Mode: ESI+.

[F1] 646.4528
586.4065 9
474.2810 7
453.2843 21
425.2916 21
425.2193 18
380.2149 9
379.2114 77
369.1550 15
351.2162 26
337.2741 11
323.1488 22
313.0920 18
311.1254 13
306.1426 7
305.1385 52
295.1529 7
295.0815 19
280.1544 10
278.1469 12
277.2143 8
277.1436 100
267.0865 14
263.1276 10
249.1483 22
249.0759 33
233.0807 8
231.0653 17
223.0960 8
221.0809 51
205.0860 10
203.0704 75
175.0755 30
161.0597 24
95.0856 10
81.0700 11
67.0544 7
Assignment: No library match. Formula: undetermined. By mass alone: 95.0856 C7H11+, 81.0700 C6H9+, 67.0544 C5H7+. Retention time: 9.2 min.

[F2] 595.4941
452.1190 9
451.1164 52
412.1567 23
407.1262 8
398.1415 8
299.2581 40 C18H35O3+
281.2474 20 C18H33O2+
279.2320 50 C18H31O2+
263.2370 17 C18H31O+
245.2264 15 C18H29+
173.1323 8 C13H17+
163.1480 8 C12H19+
161.1325 11 C12H17+
155.1431 8 C10H19O+
149.1326 9 C11H17+
147.1169 14 C11H15+
141.1275 7 C9H17O+
137.1326 23 C10H17+
135.1170 11 C10H15+
133.1013 12 C10H13+
123.1169 49 C9H15+
121.1013 15 C9H13+
119.0856 9 C9H11+
111.1168 13 C8H15+
109.1013 68 C8H13+
107.0856 13 C8H11+
97.1013 25 C7H13+
95.0856 93 C7H11+
93.0699 11 C7H9+
83.0856 26 C6H11+
81.0700 100 C6H9+
71.0857 11 C5H11+
69.0700 25 C5H9+
67.0544 66 C5H7+
57.0702 12 C4H9+
55.0546 8 C4H7+
Assignment: Ion C36H67O6+, likely [M+H]+ of C36H66O6; structure open. Retention time: 9.2 min.

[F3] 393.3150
393.3149 29 C28H41O+ (precursor)
375.3047 22 C28H39+ (loss of H2O)
305.2264 9 C23H29+ (loss of C5H12O)
291.2108 6 C22H27+
268.1810 8
267.1744 23 C19H23O+
251.1794 9 C19H23+
249.1637 13 C19H21+
241.1588 9 C17H21O+
239.1435 6 C17H19O+
227.1431 12 C16H19O+
225.1639 22 C17H21+
223.1480 10 C17H19+
221.1327 6 C17H17+
215.1432 5 C15H19O+
213.1639 33 C16H21+
211.1482 5 C16H19+
209.1327 7 C16H17+
199.1484 6 C15H19+
197.1327 5 C15H17+
196.1340 5
182.1178 100
170.1176 13
157.1012 7 C12H13+
155.0855 5 C12H11+
150.0267 5
149.0235 8
143.0857 16 C11H11+
125.1326 8 C9H17+
109.1012 9 C8H13+
95.0856 16 C7H11+
83.0856 25 C6H11+
81.0700 14 C6H9+
71.0493 6 C4H7O+
69.0700 72 C5H9+
57.0702 19 C4H9+
Assignment: Composition C28H41O+; not identified further. Likely class: Steroids and steroid derivatives. Retention time: 9.2 min.

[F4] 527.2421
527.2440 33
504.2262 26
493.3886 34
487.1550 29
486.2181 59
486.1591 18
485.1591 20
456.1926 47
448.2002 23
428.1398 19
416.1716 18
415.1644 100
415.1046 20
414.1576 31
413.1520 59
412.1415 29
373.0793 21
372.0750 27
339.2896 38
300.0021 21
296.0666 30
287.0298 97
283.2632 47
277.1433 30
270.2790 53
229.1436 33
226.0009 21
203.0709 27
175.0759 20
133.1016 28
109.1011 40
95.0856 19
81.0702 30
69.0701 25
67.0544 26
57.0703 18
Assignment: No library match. Ranked ion formulas (unconfirmed): C25H39N2O8S+ (78% of fragment height). By mass alone: 133.1016 C10H13+, 109.1011 C8H13+, 95.0856 C7H11+, 81.0702 C6H9+, 69.0701 C5H9+, 67.0544 C5H7+, 57.0703 C4H9+. Retention time: 9.2 min.

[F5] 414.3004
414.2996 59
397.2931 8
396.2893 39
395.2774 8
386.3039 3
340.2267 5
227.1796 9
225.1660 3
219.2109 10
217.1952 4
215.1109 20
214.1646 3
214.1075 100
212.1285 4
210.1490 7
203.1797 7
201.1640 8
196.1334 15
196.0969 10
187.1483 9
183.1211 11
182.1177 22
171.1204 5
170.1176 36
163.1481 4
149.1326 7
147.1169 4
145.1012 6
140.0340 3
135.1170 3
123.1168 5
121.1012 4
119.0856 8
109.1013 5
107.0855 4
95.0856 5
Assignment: Ion C26H40NO3+, likely [M+H]+ of C26H39NO3; structure open. Retention time: 9.2 min.

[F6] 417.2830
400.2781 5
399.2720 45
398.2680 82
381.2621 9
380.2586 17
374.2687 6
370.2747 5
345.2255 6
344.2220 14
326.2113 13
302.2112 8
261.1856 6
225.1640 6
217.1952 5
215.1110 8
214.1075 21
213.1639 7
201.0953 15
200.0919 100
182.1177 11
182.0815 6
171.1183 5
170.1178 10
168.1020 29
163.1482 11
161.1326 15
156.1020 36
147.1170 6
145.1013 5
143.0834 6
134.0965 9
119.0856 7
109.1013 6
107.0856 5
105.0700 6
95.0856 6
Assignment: Ion C25H38NO4+, likely [M+H]+ of C25H37NO4; structure open. What was isolated is the M+1 isotope of that ion. Retention time: 9.2 min.

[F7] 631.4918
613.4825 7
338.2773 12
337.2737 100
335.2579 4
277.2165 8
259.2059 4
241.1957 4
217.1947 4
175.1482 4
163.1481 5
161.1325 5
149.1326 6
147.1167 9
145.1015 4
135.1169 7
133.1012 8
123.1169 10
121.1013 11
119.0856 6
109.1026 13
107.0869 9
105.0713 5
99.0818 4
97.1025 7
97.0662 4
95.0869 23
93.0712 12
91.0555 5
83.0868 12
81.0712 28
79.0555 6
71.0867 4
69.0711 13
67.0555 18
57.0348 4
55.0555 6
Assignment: Composition C39H67O6+; not identified further. A better scan would help confirm this. Retention time: 9.2 min.

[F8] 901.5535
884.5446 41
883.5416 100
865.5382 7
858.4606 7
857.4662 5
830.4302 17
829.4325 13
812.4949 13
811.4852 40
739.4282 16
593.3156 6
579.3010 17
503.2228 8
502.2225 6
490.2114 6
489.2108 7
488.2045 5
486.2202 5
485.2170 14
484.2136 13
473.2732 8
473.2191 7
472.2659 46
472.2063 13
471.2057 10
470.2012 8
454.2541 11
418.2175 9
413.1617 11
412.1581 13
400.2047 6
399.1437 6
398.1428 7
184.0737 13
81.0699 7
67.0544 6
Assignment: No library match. Formula: undetermined. Mass differences fit H2O to 883.5416. By mass alone: 81.0699 C6H9+, 67.0544 C5H7+. Retention time: 9.2 min.

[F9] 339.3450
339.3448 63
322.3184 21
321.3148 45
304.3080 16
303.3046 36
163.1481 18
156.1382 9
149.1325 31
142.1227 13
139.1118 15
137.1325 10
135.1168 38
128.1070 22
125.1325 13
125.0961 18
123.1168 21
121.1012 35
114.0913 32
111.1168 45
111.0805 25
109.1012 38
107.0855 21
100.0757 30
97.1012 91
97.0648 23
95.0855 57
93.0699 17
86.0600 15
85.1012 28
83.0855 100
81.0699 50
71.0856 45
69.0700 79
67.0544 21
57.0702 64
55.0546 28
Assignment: Ion C22H44NO+, likely [M+H]+ of C22H43NO; structure open. What was isolated is the M+1 isotope of that ion. Retention time: 9.2 min.

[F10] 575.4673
279.2318 35 C18H31O2+
261.2215 5 C18H29O+
243.2108 4 C18H27+
239.2368 4 C16H31O+
209.1537 4
187.1481 5 C14H19+
173.1325 7 C13H17+
163.1480 5 C12H19+
161.1325 7 C12H17+
159.1167 4
151.1482 5 C11H19+
149.1326 6 C11H17+
147.1169 7 C11H15+
137.1326 17 C10H17+
135.1169 10 C10H15+
133.1012 9 C10H13+
131.0856 4
123.1168 43 C9H15+
121.1012 13 C9H13+
119.0856 7 C9H11+
109.1012 62 C8H13+
107.0856 11 C8H11+
105.0699 6 C8H9+
97.1012 12 C7H13+
95.0855 93 C7H11+
93.0699 14 C7H9+
91.0542 5 C7H7+
85.1012 11 C6H13+
83.0855 18 C6H11+
81.0699 100 C6H9+
79.0543 8 C6H7+
71.0856 17 C5H11+
69.0700 17 C5H9+
67.0544 66 C5H7+
57.0702 20 C4H9+
55.0546 8 C4H7+
Assignment: Best ion formula, uncertain: C36H63O5+. Likely class: Glycerolipids. Retention time: 9.2 min.

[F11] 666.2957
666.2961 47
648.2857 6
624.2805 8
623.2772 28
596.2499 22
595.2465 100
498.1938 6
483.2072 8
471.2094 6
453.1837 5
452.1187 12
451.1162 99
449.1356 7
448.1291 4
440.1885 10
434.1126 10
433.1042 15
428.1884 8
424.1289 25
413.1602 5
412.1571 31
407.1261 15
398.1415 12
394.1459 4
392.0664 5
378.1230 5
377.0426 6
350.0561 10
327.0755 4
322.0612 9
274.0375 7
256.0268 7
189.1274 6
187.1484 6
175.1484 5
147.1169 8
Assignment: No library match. Formula: undetermined. By mass alone: 147.1169 C11H15+. Retention time: 9.2 min.

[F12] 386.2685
386.2687 100 C24H36NO3+ (precursor)
369.2618 10
368.2584 59 C24H34NO2+ (loss of H2O)
358.2739 5 C23H36NO2+ (loss of CO)
311.1876 5
280.1906 2
217.1587 3
215.1108 6
214.1075 98
212.1285 2
210.1490 2
199.1483 8 C15H19+
197.1362 2
196.1334 26 C11H18NO2+
196.0968 9 C10H14NO3+
191.1796 17 C14H23+
189.1639 7 C14H21+
187.1483 3
182.1178 7 C10H16NO2+
175.1483 10 C13H19+
174.1358 3
173.1326 30 C13H17+
171.1210 3
170.1177 49 C9H16NO2+
149.1325 2
147.1169 4 C11H15+
145.1013 3
135.1170 4 C10H15+
133.1012 2
121.1012 4 C9H13+
119.0856 6 C9H11+
109.1012 3
107.0856 3
95.0856 8 C7H11+
93.0699 2
81.0699 2
Assignment: Ion C24H36NO3+, likely [M+H]+ of C24H35NO3; structure open. Retention time: 9.3 min.

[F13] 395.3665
395.3672 100 C29H47+ (precursor)
214.1675 10
213.1640 16 C16H21+
201.1640 8 C15H21+
199.1483 10 C15H19+
187.1483 11 C14H19+
185.1325 8 C14H17+
183.1212 20
182.1178 32
173.1326 17 C13H17+
161.1326 12 C12H17+
159.1169 42 C12H15+
157.1013 9 C12H13+
147.1169 25 C11H15+
145.1013 45 C11H13+
143.0858 8 C11H11+
135.1169 9 C10H15+
133.1013 30 C10H13+
131.0857 11 C10H11+
123.1169 9 C9H15+
121.1012 8 C9H13+
119.0856 10 C9H11+
111.1169 10 C8H15+
109.1013 18 C8H13+
107.0856 14 C8H11+
105.0700 13 C8H9+
97.1013 13 C7H13+
95.0856 25 C7H11+
93.0700 10 C7H9+
85.1012 13 C6H13+
83.0856 19 C6H11+
81.0700 40 C6H9+
71.0857 17 C5H11+
69.0700 34 C5H9+
67.0544 10 C5H7+
57.0702 19 C4H9+
Assignment: Ion C29H47+, likely [M+H-2H2O]+ of C29H50O2; structure open. Likely class: Steroids and steroid derivatives. Retention time: 9.3 min.

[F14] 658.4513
567.3530 18
465.2842 19
437.2880 10
437.2172 69
409.2220 11
391.2115 59
381.1544 78
363.2160 17
363.1447 11
335.1488 49 C18H23O6+
325.0918 90 C15H17O8+
318.1417 9
317.1384 84 C18H21O5+
307.0812 84 C15H15O7+
297.0966 19 C14H17O7+
289.1435 74 C17H21O4+
289.0718 19 C15H13O6+
279.0864 77 C14H15O6+
275.1281 40 C16H19O4+
263.0915 100 C14H15O5+
261.1486 16 C16H21O3+
261.0759 81 C14H13O5+
251.0918 10 C13H15O5+
245.0812 26 C14H13O4+
243.0654 32 C14H11O4+
235.0967 45 C13H15O4+
233.0810 98 C13H13O4+
219.0653 81 C12H11O4+
217.0861 40 C13H13O3+
215.0704 67 C13H11O3+
207.1016 14 C12H15O3+
205.0861 12 C12H13O3+
189.0913 25 C12H13O2+
187.0755 45 C12H11O2+
173.0598 16 C11H9O2+
95.0856 14 C7H11+
Assignment: Best ion formula, uncertain: C35H64NO10+. Retention time: 9.3 min.

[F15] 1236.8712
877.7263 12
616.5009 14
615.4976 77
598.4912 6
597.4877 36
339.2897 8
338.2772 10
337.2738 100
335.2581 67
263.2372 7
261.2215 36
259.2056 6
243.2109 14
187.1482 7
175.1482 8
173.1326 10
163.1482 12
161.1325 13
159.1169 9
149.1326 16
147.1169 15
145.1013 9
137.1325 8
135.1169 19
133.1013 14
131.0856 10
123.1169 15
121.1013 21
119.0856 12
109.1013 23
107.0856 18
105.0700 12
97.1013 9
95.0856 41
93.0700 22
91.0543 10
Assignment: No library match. Formula: undetermined. By mass alone: 173.1326 C13H17+, 163.1482 C12H19+, 161.1325 C12H17+, 159.1169 C12H15+, 149.1326 C11H17+, 147.1169 C11H15+, 145.1013 C11H13+, 137.1325 C10H17+, 135.1169 C10H15+, 133.1013 C10H13+, 131.0856 C10H11+, 123.1169 C9H15+, 121.1013 C9H13+, 119.0856 C9H11+, 109.1013 C8H13+, 107.0856 C8H11+, 105.0700 C8H9+, 97.1013 C7H13+, 95.0856 C7H11+, 93.0700 C7H9+, 91.0543 C7H7+. Retention time: 9.3 min.

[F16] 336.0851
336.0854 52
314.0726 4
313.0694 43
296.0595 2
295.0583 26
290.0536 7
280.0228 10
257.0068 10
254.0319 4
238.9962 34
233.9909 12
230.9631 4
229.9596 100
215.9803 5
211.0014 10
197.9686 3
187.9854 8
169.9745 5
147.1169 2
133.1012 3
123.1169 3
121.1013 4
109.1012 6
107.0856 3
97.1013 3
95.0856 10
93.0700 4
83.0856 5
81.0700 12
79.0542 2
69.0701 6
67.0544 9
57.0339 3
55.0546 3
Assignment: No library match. Formula: undetermined. By mass alone: 109.1012 C8H13+, 95.0856 C7H11+, 81.0700 C6H9+, 69.0701 C5H9+, 67.0544 C5H7+. Retention time: 9.3 min.

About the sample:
Mass spectrometer: Q Exactive
Method: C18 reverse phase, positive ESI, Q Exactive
Run type: pooled QC
Data set: Chemical and Genetic Fungal Diversity
